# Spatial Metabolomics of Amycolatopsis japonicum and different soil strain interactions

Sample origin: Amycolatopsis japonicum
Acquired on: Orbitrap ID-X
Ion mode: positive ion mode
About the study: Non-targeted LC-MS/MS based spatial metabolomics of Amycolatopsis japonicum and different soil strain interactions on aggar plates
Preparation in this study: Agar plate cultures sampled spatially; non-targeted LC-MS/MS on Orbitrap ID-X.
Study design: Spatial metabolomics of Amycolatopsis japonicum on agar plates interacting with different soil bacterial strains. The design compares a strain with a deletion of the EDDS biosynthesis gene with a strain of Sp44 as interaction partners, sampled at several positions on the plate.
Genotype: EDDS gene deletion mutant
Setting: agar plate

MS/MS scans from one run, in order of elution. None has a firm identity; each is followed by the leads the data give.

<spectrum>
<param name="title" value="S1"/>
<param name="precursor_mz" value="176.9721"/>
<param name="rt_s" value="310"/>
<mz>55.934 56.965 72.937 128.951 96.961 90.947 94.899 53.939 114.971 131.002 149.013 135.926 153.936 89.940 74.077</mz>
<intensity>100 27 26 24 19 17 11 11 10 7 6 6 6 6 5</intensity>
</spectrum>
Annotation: Reads as inorganic or metal-containing ion.

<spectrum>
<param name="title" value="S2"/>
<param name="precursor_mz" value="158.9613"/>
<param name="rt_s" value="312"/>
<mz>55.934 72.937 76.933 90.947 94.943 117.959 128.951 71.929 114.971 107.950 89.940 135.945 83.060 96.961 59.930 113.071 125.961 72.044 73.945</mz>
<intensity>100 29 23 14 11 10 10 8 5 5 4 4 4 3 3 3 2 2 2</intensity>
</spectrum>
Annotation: Reads as inorganic or metal-containing ion.

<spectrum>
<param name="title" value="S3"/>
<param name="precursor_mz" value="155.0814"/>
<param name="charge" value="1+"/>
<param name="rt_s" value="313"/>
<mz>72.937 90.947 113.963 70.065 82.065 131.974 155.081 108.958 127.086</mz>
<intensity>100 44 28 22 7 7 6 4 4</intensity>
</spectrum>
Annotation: Ion formula probably C7H11N2O2+. Much of the strong signal is not assigned to this ion.

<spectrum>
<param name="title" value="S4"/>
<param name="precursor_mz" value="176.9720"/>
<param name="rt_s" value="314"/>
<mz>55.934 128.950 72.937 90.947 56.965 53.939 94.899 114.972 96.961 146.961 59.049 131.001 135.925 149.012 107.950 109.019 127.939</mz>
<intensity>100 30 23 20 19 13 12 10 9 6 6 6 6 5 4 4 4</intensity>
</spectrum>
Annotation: Reads as inorganic or metal-containing ion.

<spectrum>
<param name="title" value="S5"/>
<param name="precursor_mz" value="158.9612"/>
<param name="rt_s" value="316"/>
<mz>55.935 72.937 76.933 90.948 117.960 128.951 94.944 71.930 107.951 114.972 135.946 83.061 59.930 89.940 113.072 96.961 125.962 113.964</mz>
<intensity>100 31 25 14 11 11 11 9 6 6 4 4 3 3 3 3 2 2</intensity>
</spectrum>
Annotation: Reads as inorganic or metal-containing ion.

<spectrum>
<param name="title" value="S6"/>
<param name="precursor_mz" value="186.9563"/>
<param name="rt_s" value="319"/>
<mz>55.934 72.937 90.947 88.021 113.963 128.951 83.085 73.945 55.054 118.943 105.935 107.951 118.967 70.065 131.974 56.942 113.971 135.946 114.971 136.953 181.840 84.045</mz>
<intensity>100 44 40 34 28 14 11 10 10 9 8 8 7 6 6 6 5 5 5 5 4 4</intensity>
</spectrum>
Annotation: Reads as inorganic or metal-containing ion.

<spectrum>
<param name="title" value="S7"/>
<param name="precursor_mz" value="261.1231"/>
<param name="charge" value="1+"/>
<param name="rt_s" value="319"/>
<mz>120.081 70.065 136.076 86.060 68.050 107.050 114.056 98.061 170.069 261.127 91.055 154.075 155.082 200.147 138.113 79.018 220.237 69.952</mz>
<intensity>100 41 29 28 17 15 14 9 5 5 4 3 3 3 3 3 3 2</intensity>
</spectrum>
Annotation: Fragments with one fitting formula: 86.060 C4H8NO+, 70.065 C4H8N+, 68.050 C4H6N+. Often a marker: 70.065 (proline immonium); isomers are possible.

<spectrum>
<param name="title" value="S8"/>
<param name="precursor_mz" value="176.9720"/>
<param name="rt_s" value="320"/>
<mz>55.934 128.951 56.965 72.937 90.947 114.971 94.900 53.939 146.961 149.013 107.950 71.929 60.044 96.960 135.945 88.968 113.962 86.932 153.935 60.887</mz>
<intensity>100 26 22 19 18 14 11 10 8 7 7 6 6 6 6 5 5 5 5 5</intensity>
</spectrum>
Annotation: Reads as inorganic or metal-containing ion.

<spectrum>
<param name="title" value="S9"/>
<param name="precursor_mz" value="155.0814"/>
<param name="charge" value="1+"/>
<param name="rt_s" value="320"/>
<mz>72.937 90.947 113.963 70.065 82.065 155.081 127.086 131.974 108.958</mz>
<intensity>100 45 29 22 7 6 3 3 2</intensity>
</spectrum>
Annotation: Ion formula probably C7H11N2O2+. Much of the strong signal is not assigned to this ion.

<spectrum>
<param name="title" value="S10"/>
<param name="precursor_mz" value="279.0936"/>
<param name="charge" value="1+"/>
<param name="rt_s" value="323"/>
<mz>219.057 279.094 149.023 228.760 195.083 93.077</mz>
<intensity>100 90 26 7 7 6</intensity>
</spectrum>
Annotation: Ion formula probably C8H15N4O7+.

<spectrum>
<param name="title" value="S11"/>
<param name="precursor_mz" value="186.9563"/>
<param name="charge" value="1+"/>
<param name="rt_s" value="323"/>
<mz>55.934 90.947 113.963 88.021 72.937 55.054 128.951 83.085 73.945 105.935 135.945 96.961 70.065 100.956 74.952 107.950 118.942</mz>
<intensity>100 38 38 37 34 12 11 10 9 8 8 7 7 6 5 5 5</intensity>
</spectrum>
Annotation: Reads as inorganic or metal-containing ion.

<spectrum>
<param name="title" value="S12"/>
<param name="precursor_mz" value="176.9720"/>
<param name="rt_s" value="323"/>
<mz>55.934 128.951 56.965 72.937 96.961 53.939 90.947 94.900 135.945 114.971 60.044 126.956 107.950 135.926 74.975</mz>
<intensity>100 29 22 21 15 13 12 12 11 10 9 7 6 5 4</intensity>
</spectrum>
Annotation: Reads as inorganic or metal-containing ion.

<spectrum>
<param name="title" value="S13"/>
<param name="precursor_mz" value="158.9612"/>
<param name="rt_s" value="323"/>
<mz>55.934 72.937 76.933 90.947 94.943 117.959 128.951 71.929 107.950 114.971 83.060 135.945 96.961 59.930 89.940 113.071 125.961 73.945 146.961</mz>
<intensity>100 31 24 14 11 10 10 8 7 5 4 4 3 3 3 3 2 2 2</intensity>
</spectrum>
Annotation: Reads as inorganic or metal-containing ion.

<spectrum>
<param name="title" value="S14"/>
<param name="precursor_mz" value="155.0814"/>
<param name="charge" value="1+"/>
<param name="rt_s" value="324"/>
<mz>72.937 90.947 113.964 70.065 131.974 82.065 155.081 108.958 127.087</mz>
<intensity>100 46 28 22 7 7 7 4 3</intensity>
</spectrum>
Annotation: Ion formula probably C7H11N2O2+. Much of the strong signal is not assigned to this ion.

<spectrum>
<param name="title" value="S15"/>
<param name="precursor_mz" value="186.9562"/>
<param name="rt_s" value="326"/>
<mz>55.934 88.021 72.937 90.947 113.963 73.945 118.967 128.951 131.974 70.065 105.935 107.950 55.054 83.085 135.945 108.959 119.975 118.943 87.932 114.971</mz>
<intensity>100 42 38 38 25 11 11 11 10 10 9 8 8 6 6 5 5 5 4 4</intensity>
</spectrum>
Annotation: Reads as inorganic or metal-containing ion.

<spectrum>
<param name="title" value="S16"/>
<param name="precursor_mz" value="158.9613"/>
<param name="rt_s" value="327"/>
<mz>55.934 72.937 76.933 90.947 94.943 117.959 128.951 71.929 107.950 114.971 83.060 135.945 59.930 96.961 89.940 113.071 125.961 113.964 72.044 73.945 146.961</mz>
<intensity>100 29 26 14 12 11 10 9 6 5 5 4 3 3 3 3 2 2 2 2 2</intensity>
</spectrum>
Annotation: Reads as inorganic or metal-containing ion.
